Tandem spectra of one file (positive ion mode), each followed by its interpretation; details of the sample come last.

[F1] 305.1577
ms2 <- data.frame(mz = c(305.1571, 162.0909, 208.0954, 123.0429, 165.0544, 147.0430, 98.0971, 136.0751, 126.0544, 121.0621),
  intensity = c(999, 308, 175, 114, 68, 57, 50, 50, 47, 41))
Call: Small ions: 98.0971 C6H12N+. No confident formula. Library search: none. tR 105 s.

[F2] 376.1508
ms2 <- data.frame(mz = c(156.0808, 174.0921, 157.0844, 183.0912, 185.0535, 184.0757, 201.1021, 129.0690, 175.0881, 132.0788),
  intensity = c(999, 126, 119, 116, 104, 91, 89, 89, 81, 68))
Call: Tentative composition C18H22N3O6+. Another ion of the same compound would help confirm this. tR 92 s.
Assigned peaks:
- 129.0690 = C10H9+
- 132.0788 = C9H10N+
- 156.0808 = C11H10N+
- 174.0921 = C11H12NO+
- 183.0912 = C12H11N2+
- 184.0757 = C12H10NO+
- 185.0535 = C7H9N2O4+
- 201.1021 = C12H13N2O+

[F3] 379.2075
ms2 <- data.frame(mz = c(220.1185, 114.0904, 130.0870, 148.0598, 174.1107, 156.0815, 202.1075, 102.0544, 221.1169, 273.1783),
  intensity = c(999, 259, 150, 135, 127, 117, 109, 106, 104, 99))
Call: Small ions: 102.0544 C4H8NO2+. Tentative formulas, best first: C16H31N2O8+ (score 0.14, explains 78%). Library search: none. tR 106 s.

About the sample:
Organism: Homo sapiens
MS platform: maXis
Sample: method: C18 RP-UHPLC, positive ESI, Bruker maXis Impact HD; material: feces (swab extract); extract: 90% ethanol, resuspended in 50% methanol
Data set: feeding study
Tags: human, fecal, swab wash test
Accession: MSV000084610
